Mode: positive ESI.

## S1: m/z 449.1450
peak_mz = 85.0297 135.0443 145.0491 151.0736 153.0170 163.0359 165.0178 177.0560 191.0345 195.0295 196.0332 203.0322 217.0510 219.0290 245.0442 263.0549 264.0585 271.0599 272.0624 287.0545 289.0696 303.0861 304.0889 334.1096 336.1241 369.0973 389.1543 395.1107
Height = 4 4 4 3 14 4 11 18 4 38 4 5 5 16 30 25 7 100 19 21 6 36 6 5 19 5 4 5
Likely formula C22H24O10 ([M+H]+, ion C22H25O10+). Likely class: Flavonoids. This scan alone may not settle the call. Confidence 0.83. tR 4.1 min.
Annotated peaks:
  145.0491: C6H9O4+
  165.0178: C8H5O4+
  195.0295: C9H7O5+
  219.0290: C11H7O5+
  245.0442: C13H9O5+
  263.0549: C13H11O6+
  271.0599: C15H11O5+
  287.0545: C15H11O6+
  303.0861: C16H15O6+
  369.0973: C20H17O7+
Ranked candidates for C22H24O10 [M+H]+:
  Sakuranin, COc1cc2c(c(OC3OC(CO)C(O)C(O)C3O)c1)C(=O)CC(c1ccc(O)cc1)O2: 0.29
  COc1cc(O)c2c(c1)OC(c1ccc(OC3OC(CO)C(O)C(O)C3O)cc1)CC2=O: 0.10
  other: 0.61

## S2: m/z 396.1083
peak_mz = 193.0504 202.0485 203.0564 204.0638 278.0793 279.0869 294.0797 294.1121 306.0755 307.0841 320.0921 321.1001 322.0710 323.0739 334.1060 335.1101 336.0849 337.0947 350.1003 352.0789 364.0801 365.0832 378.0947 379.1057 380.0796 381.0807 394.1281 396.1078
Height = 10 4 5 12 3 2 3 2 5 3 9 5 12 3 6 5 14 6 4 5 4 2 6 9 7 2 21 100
Ion formula probably C21H18NO7+. tR 4.1 min.

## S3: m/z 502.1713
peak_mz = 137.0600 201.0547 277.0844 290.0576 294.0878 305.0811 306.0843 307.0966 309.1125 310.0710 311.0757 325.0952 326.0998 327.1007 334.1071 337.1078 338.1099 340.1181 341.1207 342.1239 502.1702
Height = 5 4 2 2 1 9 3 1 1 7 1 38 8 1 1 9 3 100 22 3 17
Likely formula C25H27NO10 ([M+H]+, ion C25H28NO10+). Confidence 0.87. tR 4.2 min.
Annotated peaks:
  137.0600: C8H9O2+
  305.0811: C19H13O4+
  310.0710: C17H12NO5+
  325.0952: C18H15NO5+•
  337.1078: C20H17O5+
  340.1181: C19H18NO5+
  502.1702: precursor

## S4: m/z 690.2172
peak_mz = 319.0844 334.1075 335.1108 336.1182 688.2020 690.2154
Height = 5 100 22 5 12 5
Ranked ion formulas (unconfirmed): C34H37NNaO13+ (100% of fragment height). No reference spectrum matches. tR 4.2 min.

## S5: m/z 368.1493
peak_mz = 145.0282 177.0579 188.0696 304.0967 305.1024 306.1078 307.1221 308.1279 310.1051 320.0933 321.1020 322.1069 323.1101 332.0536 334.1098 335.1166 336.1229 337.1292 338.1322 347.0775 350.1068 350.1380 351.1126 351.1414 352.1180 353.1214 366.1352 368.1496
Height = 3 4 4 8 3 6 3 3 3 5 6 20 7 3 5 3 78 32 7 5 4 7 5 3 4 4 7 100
Likely formula C21H21NO5 ([M+H]+, ion C21H22NO5+). Confidence 0.76. tR 4.2 min.
Annotated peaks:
  304.0967: C19H14NO3+
  308.1279: C19H18NO3+
  320.0933: C19H14NO4+
  322.1069: C19H16NO4+
  336.1229: C20H18NO4+
  352.1180: C20H18NO5+
  368.1496: precursor

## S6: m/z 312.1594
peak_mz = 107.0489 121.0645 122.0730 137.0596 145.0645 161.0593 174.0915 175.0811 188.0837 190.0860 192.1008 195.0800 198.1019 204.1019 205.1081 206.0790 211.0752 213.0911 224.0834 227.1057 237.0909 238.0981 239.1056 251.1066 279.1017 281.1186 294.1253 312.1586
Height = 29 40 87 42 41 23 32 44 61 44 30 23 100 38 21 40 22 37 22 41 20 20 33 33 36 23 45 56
Likely formula C19H21NO3 ([M+H]+, ion C19H22NO3+). Confidence 0.83. tR 4.2 min.
Annotated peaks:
  107.0489: C7H7O+
  121.0645: C8H9O+
  122.0730: C8H10O+•
  137.0596: C8H9O2+
  145.0645: C10H9O+
  161.0593: C10H9O2+
  174.0915: C11H12NO+
  188.0837: C12H12O2+•
  190.0860: C11H12NO2+
  195.0800: C14H11O+
  204.1019: C12H14NO2+
  211.0752: C14H11O2+
  213.0911: C14H13O2+
  224.0834: C15H12O2+•
  237.0909: C16H13O2+
  251.1066: C17H15O2+
  281.1186: C18H17O3+
  294.1253: C19H18O3+•
  312.1586: precursor
Ranked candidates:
  Pronuciferine, COc1cc2c3c(c1OC)C1(C=CC(=O)C=C1)CC3N(C)CC2 as [M+H]+: 0.14
  COc1ccc2cc1Oc1ccc(cc1)CCC(=O)N(C)CC2 as [M+H]+: 0.05
  Reticuline, COc1ccc(CC2c3cc(O)c(OC)cc3CCN2C)cc1O as [M+H-H2O]+: 0.04
  other: 0.77

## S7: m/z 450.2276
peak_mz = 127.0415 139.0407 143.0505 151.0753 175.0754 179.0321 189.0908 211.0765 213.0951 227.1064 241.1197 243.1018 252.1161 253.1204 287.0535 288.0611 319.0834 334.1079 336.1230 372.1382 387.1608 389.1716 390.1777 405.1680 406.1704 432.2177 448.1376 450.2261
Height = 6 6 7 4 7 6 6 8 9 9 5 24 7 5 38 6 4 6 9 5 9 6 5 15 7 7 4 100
Mass differences fit H2O to 432.2177. Formula: undetermined. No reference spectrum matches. tR 4.2 min.

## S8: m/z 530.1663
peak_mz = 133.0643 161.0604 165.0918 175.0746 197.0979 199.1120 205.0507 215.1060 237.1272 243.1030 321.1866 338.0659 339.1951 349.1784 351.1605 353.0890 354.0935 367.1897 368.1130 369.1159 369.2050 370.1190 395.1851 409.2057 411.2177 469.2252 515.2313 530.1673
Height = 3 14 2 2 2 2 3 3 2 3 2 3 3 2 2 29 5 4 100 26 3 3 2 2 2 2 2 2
Ion formula probably C26H28NO11+. Confidence 0.52. tR 4.3 min.
Annotated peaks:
  161.0604: C10H9O2+
  353.0890: C19H15NO6+•
  368.1130: C20H18NO6+
  530.1673: precursor

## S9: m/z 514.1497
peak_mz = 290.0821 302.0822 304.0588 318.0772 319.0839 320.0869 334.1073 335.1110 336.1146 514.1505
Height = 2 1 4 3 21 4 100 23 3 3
Ranked ion formulas (unconfirmed): C21H28N3O10S+ (100% of fragment height). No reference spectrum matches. tR 4.3 min.

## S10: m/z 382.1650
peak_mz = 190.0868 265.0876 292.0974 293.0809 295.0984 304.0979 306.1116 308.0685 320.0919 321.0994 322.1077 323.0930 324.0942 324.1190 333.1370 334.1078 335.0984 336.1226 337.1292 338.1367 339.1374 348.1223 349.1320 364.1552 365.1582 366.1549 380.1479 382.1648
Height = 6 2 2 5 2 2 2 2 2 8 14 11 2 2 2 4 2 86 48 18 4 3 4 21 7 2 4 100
Likely formula C22H23NO5 ([M+H]+, ion C22H24NO5+). Confidence 0.76. tR 4.4 min.
Annotated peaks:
  190.0868: C11H12NO2+
  293.0809: C18H13O4+
  322.1077: C19H16NO4+
  323.0930: C19H15O5+
  334.1078: C20H16NO4+
  336.1226: C20H18NO4+
  364.1552: C22H22NO4+
  382.1648: precursor

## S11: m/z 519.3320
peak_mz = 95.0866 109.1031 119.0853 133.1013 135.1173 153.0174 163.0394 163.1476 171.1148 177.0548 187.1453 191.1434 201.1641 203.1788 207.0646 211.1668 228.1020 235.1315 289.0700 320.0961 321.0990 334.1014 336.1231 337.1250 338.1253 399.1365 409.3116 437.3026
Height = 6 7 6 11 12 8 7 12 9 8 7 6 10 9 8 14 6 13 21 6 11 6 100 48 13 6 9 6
Ion formula probably C30H47O7+. tR 4.4 min.

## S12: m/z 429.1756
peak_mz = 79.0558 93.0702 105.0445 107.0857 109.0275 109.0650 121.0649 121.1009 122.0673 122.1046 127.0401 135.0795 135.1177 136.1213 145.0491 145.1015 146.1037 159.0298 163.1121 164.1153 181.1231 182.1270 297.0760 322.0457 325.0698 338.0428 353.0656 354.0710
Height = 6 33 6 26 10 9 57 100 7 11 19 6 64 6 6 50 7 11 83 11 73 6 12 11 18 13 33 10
Likely formula C20H28O10 ([M+H]+, ion C20H29O10+). Confidence 0.84. tR 4.5 min.
Annotated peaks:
  93.0702: C7H9+
  107.0857: C8H11+
  109.0650: C7H9O+
  121.0649: C8H9O+
  121.1009: C9H13+
  127.0401: C6H7O3+
  135.1177: C10H15+
  145.0491: C6H9O4+
  145.1015: C11H13+
  159.0298: C6H7O5+
  163.1121: C11H15O+
  181.1231: C11H17O2+
  297.0760: C17H13O5+

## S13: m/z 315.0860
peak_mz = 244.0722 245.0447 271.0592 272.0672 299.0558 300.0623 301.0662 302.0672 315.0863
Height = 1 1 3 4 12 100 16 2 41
Likely Jaranol, COc1cc(O)c2c(=O)c(OC)c(-c3ccc(O)cc3)oc2c1 or a close isomer (C17H14O6, [M+H]+). Likely class: Flavonoids. Confidence 0.81. tR 4.5 min.
Annotated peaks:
  299.0558: C16H11O6+
  300.0623: C16H12O6+•
  315.0863: precursor
Ranked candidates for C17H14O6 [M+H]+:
  Jaranol, COc1cc(O)c2c(=O)c(OC)c(-c3ccc(O)cc3)oc2c1: 0.19
  7,4'-Dihydroxy-3,6-dimethoxyflavone, COc1cc2c(=O)c(OC)c(-c3ccc(O)cc3)oc2cc1O: 0.04
  Ermanin, COc1ccc(-c2oc3cc(O)cc(O)c3c(=O)c2OC)cc1: 0.04
  COc1cc2oc(-c3ccc(O)cc3)c(OC)c(=O)c2cc1O (in silico): 0.04
  other: 0.69

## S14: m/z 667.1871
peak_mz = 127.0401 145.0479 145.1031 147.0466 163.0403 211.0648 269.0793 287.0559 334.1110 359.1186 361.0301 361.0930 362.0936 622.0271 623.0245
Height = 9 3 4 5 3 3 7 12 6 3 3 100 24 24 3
[M+H]+ of C30H34O17; a weak lead is COc1cc(-c2cc(=O)c3c(O)c(OC)c(O)c(OC)c3o2)ccc1OC1OC(COC(=O)CC(C)(O)CC(=O)O)C(O)C(O)C1O or something close to it. Confidence 0.52. tR 4.6 min.
Annotated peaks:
  127.0401: C6H7O3+
  287.0559: C15H11O6+
  361.0930: C18H17O8+
Ranked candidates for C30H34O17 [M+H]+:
  COc1cc(-c2cc(=O)c3c(O)c(OC)c(OC4OC(COC(=O)CC(C)(O)CC(=O)O)C(O)C(O)C4O)c(OC)c3o2)ccc1O: 0.13
  COc1cc(-c2cc(=O)c3c(O)c(OC)c(O)c(OC)c3o2)ccc1OC1OC(COC(=O)CC(C)(O)CC(=O)O)C(O)C(O)C1O: 0.09
  COc1cc(-c2cc(=O)c3c(O)c(OC)c(OC4OC(COC(=O)CC(C)(O)CC(=O)O)C(O)C(O)C4O)cc3o2)cc(OC)c1O (in silico): 0.07
  other: 0.71

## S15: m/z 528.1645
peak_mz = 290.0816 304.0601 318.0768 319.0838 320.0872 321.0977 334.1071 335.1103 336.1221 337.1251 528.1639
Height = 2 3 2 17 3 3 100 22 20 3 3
Ranked ion formulas (unconfirmed): C22H30N3O10S+ (100% of fragment height). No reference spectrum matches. tR 4.7 min.

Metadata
Source given for the study: food metagenome
Instrument: maXis
Extract: ethanol-water (19:1)
Material: Tea_herbal
Method: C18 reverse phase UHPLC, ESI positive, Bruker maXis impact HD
Setting: solid material, frozen
Food category: food_source_plant
Study: GFOP - Food - Beverage - Data set 1
Keywords: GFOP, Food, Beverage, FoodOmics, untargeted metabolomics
